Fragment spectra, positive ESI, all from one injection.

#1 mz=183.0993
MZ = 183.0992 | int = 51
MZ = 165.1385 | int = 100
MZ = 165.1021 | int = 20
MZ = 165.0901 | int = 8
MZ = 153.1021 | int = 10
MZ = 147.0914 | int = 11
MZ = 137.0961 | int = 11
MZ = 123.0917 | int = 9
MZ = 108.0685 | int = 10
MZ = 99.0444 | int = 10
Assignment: Neutral losses: C2H5NO2 to 108.0685. Low-mass fragments fit 153.1021 C8H13N2O+, 123.0917 C7H11N2+. It comes off at 7.6 min.

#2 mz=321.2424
MZ = 285.1230 | int = 100
MZ = 260.2009 | int = 73
MZ = 151.1118 | int = 62 | id = C10H15O+
MZ = 133.1013 | int = 35 | id = C10H13+
MZ = 109.0651 | int = 34 | id = C7H9O+
MZ = 107.0859 | int = 53 | id = C8H11+
MZ = 105.0704 | int = 36 | id = C8H9+
MZ = 95.0860 | int = 35 | id = C7H11+
MZ = 93.0704 | int = 42 | id = C7H9+
MZ = 81.0705 | int = 72 | id = C6H9+
Assignment: C20H33O3+; most likely C20H32O3 as [M+H]+. No structure assigned. It comes off at 8.9 min.

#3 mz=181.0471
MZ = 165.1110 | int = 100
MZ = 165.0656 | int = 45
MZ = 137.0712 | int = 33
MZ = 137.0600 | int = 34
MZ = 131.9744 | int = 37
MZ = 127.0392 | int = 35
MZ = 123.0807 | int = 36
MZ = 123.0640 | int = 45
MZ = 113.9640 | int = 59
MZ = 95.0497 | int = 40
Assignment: Low-mass fragments fit 127.0392 C6H7O3+, 95.0497 C6H7O+. It comes off at 7.4 min.

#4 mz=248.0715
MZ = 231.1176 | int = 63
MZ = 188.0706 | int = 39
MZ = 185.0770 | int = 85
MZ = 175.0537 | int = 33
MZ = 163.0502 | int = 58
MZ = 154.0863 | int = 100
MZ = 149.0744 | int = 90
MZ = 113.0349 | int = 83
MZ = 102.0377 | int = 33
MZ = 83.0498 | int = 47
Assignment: Ion formula probably C11H15NNaO2S+. This ion alone may not settle the call. It comes off at 8.4 min.

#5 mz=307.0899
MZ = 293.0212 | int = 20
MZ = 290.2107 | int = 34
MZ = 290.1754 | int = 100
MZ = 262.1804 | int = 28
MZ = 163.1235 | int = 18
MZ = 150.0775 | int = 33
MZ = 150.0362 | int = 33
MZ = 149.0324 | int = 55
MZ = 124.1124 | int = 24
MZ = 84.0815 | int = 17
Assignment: Low-mass fragments fit 150.0775 C6H8N5+, 124.1124 C8H14N+. It comes off at 8.2 min.

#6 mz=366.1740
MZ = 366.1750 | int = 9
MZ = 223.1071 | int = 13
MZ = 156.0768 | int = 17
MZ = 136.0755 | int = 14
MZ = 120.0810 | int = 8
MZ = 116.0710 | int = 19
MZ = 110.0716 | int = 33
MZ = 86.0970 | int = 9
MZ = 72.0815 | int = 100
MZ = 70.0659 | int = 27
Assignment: Low-mass fragments fit 156.0768 C6H10N3O2+, 136.0755 C8H10NO+, 120.0810 C8H10N+, 116.0710 C5H10NO2+, 110.0716 C5H8N3+, 86.0970 C5H12N+. It comes off at 7.5 min.

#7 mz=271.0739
MZ = 271.0767 | int = 3 | id = precursor
MZ = 253.0969 | int = 5
MZ = 253.0641 | int = 13 | id = C11H13N2O3S+ (H2O lost)
MZ = 182.0270 | int = 36 | id = C8H8NO2S+ (C3H7NO2 lost)
MZ = 166.0322 | int = 11 | id = C8H8NOS+
MZ = 165.0656 | int = 4 | id = C8H9N2O2+
MZ = 140.0165 | int = 100 | id = C6H6NOS+
MZ = 86.0970 | int = 6 | id = C5H12N+
MZ = 72.0815 | int = 3
MZ = 70.0658 | int = 7 | id = C4H8N+
Assignment: Tentatively 3-(Cystein-S-yl)paracetamol, CC(=O)Nc1ccc(O)c(SCC(N)C(=O)O)c1 (C11H14N2O4S, [M+H]+). It comes off at 7.4 min.
Possible structures for C11H14N2O4S [M+H]+ (probability): 3-(Cystein-S-yl)paracetamol, CC(=O)Nc1ccc(O)c(SCC(N)C(=O)O)c1 63%; CC(=O)Nc1ccc(O)cc1SCC(N)C(=O)O 3%; other 34%

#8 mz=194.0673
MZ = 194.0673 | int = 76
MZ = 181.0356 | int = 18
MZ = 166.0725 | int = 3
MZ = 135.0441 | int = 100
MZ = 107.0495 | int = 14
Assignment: Ion formula C7H8N5O2+; adduct and structure open. This ion alone may not settle the call. It comes off at 5.2 min.

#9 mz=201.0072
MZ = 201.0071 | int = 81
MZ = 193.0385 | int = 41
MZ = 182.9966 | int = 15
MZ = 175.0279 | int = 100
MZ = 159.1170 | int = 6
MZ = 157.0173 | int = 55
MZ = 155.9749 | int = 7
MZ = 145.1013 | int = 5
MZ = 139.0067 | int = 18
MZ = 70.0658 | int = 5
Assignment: Neutral losses: H2O to 182.9966, CO2 to 157.0173. It comes off at 6.6 min.

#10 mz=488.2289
MZ = 373.1658 | int = 31 | id = C22H21N4O2+
MZ = 356.1394 | int = 22 | id = C22H18N3O2+
MZ = 345.1708 | int = 44 | id = C21H21N4O+
MZ = 283.1228 | int = 23 | id = C20H15N2+
MZ = 214.0974 | int = 100 | id = C12H12N3O+
MZ = 170.0600 | int = 30 | id = C11H8NO+
MZ = 169.0760 | int = 38 | id = C11H9N2+
MZ = 159.0917 | int = 93 | id = C10H11N2+
MZ = 130.0652 | int = 45 | id = C9H8N+
MZ = 116.0709 | int = 24 | id = C5H10NO2+
Assignment: [M+H]+ of C27H29N5O4; a weak lead is NC(Cc1c[nH]c2ccccc12)C(=O)NC(Cc1c[nH]c2ccccc12)C(=O)N1CCCC1C(=O)O or something close to it. It comes off at 8.5 min.
Possible structures for C27H29N5O4 [M+H]+ (probability): NC(Cc1c[nH]c2ccccc12)C(=O)NC(Cc1c[nH]c2ccccc12)C(=O)N1CCCC1C(=O)O 52%; other 48%

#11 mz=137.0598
MZ = 121.1013 | int = 100
MZ = 112.0398 | int = 19
MZ = 111.0806 | int = 21
MZ = 111.0636 | int = 33
MZ = 97.0652 | int = 67
MZ = 95.0860 | int = 67
MZ = 93.0703 | int = 78 | id = C7H9+ (CO2 lost)
MZ = 83.0497 | int = 21 | id = C5H7O+ (C3H2O lost)
MZ = 81.0705 | int = 39 | id = C6H9+ (C2O2 lost)
MZ = 79.0548 | int = 29 | id = C6H7+ (C2H2O2 lost)
Assignment: Ion formula probably C8H9O2+. It comes off at 8.3 min.

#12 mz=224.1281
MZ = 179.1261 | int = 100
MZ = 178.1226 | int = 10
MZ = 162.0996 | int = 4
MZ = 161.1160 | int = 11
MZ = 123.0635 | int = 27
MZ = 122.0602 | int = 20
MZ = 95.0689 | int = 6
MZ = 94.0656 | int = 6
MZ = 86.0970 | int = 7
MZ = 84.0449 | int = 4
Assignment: Ion formula probably C12H18NO3+. Much of the strong signal is not assigned to this ion. It comes off at 8.2 min.

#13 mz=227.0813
MZ = 227.0815 | int = 98 | id = precursor
MZ = 209.0917 | int = 77
MZ = 183.0917 | int = 49 | id = C12H11N2+ (CO2 lost)
MZ = 182.0839 | int = 97 | id = C12H10N2+•
MZ = 181.0970 | int = 54
MZ = 181.0761 | int = 13 | id = C12H9N2+ (CH2O2 lost)
MZ = 167.0725 | int = 22 | id = C12H9N+•
MZ = 166.0652 | int = 89 | id = C12H8N+ (CH3NO2 lost)
MZ = 84.0450 | int = 32 | id = C4H6NO+
MZ = 70.0658 | int = 100
Assignment: C13H11N2O2+; most likely C13H10N2O2 as [M+H]+. No structure assigned. Class: Indoles and derivatives. It comes off at 7.2 min.
Possible structures for C13H10N2O2 [M+H]+ (probability): 3,6-dihydroazepino[4,5-b]indole-9-carboxylic acid, O=C(O)c1ccc2[nH]c3c(c2c1)C=CNC=C3 14%; Nc1ccc2[nH]c3ccc(C(=O)O)cc3c2c1 (in silico) 7%; 7-amino-9H-carbazole-2-carboxylic acid, Nc1ccc2c(c1)[nH]c1cc(C(=O)O)ccc12 6%; 1-amino-9H-carbazole-3-carboxylic acid, Nc1cc(C(=O)O)cc2c1[nH]c1ccccc12 5%; other 68%

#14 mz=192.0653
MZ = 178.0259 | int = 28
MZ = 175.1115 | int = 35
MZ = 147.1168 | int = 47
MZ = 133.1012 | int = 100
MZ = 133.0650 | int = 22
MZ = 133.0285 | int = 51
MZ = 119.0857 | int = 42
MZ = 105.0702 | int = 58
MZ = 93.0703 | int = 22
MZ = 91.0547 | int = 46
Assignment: Ion formula probably C10H10NO3+. The call may need more than this one scan. Much of the strong signal is not assigned to this ion. It comes off at 8.9 min.

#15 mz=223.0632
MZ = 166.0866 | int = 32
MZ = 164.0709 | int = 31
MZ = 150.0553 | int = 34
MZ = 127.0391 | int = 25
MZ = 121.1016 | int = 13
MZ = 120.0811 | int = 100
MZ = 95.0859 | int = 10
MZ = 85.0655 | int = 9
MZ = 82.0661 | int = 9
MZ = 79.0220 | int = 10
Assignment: Low-mass fragments fit 120.0811 C8H10N+, 95.0859 C7H11+. It comes off at 6.0 min.

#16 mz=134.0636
MZ = 134.0601 | int = 12
MZ = 115.9643 | int = 11
MZ = 106.0656 | int = 6
MZ = 92.9486 | int = 8
MZ = 86.0606 | int = 56 | id = C4H8NO+ (CH4S lost)
MZ = 75.0270 | int = 100 | id = C3H7S+ (C2H5NO lost)
MZ = 74.9382 | int = 12
Assignment: Tentatively N-(2-methylsulfanylethyl)acetamide, CSCCNC(C)=O (C5H11NOS, [M+H]+). It comes off at 6.7 min.
Possible structures for C5H11NOS [M+H]+ (probability): N-(2-methylsulfanylethyl)acetamide, CSCCNC(C)=O 56%; other 44%

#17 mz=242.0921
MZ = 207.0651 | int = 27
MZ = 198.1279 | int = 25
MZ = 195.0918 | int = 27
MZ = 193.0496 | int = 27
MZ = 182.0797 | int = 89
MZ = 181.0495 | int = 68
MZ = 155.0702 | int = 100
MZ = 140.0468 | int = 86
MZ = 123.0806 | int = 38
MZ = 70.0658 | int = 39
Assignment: Low-mass fragments fit 123.0806 C8H11O+. It comes off at 8.0 min.

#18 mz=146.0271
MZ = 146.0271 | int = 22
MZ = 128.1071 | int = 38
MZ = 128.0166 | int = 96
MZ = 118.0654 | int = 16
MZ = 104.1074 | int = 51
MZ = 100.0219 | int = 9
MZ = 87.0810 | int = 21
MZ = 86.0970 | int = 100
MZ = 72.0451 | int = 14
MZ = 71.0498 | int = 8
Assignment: Ion formula probably C5H8NO2S+. The call may need more than this one scan. Much of the strong signal is not assigned to this ion. It comes off at 6.4 min.

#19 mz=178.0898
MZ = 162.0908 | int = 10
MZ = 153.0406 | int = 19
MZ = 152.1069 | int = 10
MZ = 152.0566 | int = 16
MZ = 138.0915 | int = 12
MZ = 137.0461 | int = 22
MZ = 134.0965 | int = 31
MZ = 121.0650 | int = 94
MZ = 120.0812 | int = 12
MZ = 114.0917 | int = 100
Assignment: Ion formula probably C7H16NO2S+. The call may need more than this one scan. Much of the strong signal is not assigned to this ion. It comes off at 5.2 min.

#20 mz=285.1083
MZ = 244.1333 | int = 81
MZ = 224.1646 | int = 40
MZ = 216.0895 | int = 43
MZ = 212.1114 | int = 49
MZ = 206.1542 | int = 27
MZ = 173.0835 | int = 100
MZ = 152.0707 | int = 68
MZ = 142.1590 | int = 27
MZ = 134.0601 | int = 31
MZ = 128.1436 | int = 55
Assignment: Low-mass fragments fit 152.0707 C8H10NO2+. It comes off at 8.2 min.

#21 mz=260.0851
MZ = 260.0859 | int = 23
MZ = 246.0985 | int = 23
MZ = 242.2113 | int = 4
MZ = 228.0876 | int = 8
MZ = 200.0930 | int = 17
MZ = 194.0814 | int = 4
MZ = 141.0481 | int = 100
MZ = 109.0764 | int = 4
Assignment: Candidate ion formulas, none certain: C13H14N3OS+ (50% of fragment height). If right, neutral C13H13N3OS, [M+H]+. It comes off at 8.3 min.

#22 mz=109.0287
MZ = 109.0288 | int = 35 | id = precursor
MZ = 95.0094 | int = 3
MZ = 86.0040 | int = 10
MZ = 81.0705 | int = 16
MZ = 81.0341 | int = 100 | id = C5H5O+ (CO lost)
MZ = 79.0549 | int = 11
Assignment: Ion formula C6H5O2+; adduct and structure open. This scan alone may not settle the call. It comes off at 6.6 min.
Possible structures (probability): 1,2-Benzoquinone, O=C1C=CC=CC1=O as [M+H]+ 30%; 1,4-benzoquinone, O=C1C=CC(=O)C=C1 as [M+H]+ 18%; 5-Hydroxymethyl-2-furancarboxaldehyde, O=Cc1ccc(CO)o1 as [M+H-H2O]+ 4%; Hydroxyquinol, Oc1ccc(O)c(O)c1 as [M+H-H2O]+ 4%; other 44%

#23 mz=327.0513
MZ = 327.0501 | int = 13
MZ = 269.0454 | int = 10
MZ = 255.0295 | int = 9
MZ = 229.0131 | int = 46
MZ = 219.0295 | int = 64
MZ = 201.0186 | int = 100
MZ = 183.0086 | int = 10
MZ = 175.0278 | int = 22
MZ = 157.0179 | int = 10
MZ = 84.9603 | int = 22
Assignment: Likely metal adduct ion. It comes off at 6.1 min.

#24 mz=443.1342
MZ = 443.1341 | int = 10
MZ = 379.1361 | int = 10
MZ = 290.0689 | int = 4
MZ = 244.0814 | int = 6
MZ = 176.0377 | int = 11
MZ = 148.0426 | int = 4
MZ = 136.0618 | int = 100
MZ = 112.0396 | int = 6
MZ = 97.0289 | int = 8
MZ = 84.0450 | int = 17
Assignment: Candidate ion formulas, none certain: C16H23N6O7S+ (96% of fragment height). Low-mass fragments fit 136.0618 C5H6N5+, 112.0396 C5H6NO2+, 97.0289 C5H5O2+, 84.0450 C4H6NO+. It comes off at 7.4 min.

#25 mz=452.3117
MZ = 408.3208 | int = 15
MZ = 247.1076 | int = 96 | id = C13H15N2O3+
MZ = 219.1128 | int = 15 | id = C12H15N2O2+
MZ = 188.0706 | int = 24 | id = C11H10NO2+
MZ = 160.0757 | int = 8 | id = C10H10NO+
MZ = 156.0768 | int = 24 | id = C6H10N3O2+
MZ = 145.0761 | int = 9 | id = C9H9N2+
MZ = 110.0716 | int = 100 | id = C5H8N3+
MZ = 95.0608 | int = 12 | id = C5H7N2+
MZ = 83.0610 | int = 9 | id = C4H7N2+
Assignment: C24H42N3O5+; most likely C24H41N3O5 as [M+H]+. No structure assigned. It comes off at 8.9 min.

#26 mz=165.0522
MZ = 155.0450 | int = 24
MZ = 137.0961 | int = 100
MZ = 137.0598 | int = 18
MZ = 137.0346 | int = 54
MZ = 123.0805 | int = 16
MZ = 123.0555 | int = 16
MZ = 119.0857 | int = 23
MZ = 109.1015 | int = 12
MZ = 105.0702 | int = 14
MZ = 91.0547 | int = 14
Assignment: Ion formula C7H10NaO3+; adduct and structure open. This ion alone may not settle the call. Much of the strong signal is not assigned to this ion. It comes off at 8.0 min.

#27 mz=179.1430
MZ = 164.0705 | int = 55
MZ = 163.1231 | int = 28
MZ = 163.1113 | int = 31 | id = C11H15O+ (CH4 lost)
MZ = 163.0865 | int = 32
MZ = 135.0916 | int = 59
MZ = 121.1013 | int = 100 | id = C9H13+ (C3H6O lost)
MZ = 108.0811 | int = 38
MZ = 107.0858 | int = 30 | id = C8H11+ (C4H8O lost)
MZ = 93.0703 | int = 52 | id = C7H9+ (C5H10O lost)
MZ = 79.0548 | int = 35 | id = C6H7+
Assignment: Ion formula probably C12H19O+. This ion alone may not settle the call. It comes off at 8.7 min.

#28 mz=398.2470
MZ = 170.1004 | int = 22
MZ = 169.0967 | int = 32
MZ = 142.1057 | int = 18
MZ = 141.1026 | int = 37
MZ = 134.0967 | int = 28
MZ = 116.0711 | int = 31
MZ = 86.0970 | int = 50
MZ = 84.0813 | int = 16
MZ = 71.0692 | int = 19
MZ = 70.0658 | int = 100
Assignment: Low-mass fragments fit 141.1026 C7H13N2O+, 134.0967 C9H12N+, 116.0711 C5H10NO2+, 86.0970 C5H12N+, 84.0813 C5H10N+. It comes off at 7.7 min.

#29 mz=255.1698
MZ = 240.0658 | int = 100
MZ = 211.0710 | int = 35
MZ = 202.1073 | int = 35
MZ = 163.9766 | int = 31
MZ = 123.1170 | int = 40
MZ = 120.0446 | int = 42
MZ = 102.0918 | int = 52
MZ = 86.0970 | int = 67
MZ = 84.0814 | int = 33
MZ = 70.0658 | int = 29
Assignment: Low-mass fragments fit 123.1170 C9H15+, 102.0918 C5H12NO+, 86.0970 C5H12N+. It comes off at 7.7 min.

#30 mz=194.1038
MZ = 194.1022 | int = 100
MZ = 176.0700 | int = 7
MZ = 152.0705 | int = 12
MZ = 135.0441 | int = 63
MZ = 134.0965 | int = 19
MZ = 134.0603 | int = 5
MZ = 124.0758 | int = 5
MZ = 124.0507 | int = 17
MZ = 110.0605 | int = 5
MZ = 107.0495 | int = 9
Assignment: Low-mass fragments fit 152.0705 C8H10NO2+, 134.0965 C9H12N+, 124.0758 C7H10NO+, 124.0507 C5H6N3O+. It comes off at 7.7 min.

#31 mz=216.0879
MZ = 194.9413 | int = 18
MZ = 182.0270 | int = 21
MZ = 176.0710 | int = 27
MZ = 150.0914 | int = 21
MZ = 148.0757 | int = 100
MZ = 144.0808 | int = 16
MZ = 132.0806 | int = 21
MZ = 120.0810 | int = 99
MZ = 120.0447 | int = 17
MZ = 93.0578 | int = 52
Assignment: Low-mass fragments fit 150.0914 C9H12NO+, 148.0757 C9H10NO+, 144.0808 C10H10N+, 120.0810 C8H10N+. It comes off at 7.3 min.

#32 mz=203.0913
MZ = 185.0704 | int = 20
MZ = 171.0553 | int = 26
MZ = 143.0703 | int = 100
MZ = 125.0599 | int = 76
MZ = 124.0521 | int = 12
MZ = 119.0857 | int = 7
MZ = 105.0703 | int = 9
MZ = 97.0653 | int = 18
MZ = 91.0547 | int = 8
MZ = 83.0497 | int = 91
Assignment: Candidate ion formulas, none certain: C9H15O5+ (66% of fragment height). If right, neutral C9H14O5, [M+H]+. Assuming C9H15O5+: main product ions: 143.0703 C7H11O3+, 125.0599 C7H9O2+, 105.0703 C8H9+, 97.0653 C6H9O+, 91.0547 C7H7+, 83.0497 C5H7O+. Neutral losses: C2H4O2 to 143.0703. It comes off at 8.5 min.

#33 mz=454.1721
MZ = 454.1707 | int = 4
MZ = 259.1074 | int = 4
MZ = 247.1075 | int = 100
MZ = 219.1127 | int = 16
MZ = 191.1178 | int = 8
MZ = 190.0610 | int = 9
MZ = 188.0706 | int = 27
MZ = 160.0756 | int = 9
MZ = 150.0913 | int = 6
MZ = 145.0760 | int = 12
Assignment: Candidate ion formulas, none certain: C22H24N5O6+ (100% of fragment height). If right, neutral C22H23N5O6, [M+H]+. Assuming C22H24N5O6+: fragment formulas: 259.1074 C14H15N2O3+, 247.1075 C13H15N2O3+, 219.1127 C12H15N2O2+, 191.1178 C11H15N2O+, 190.0610 C9H8N3O2+, 188.0706 C11H10NO2+, 160.0756 C10H10NO+, 150.0913 C9H12NO+, 145.0760 C9H9N2+. It comes off at 8.4 min.

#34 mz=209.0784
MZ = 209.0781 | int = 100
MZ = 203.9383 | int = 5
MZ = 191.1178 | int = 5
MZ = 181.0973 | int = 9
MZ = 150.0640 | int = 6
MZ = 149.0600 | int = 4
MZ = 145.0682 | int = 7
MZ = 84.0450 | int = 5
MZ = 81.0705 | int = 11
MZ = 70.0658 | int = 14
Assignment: No confident match or formula. It comes off at 7.3 min.

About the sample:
Organism or sample type: Streptomyces scabies
Acquired on: Q Exactive
Study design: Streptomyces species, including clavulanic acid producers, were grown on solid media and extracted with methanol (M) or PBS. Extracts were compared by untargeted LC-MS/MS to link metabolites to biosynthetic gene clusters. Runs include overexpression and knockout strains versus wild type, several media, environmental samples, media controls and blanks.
Extract: methanol
Genotype: wild type
Medium: OBA
Dataset: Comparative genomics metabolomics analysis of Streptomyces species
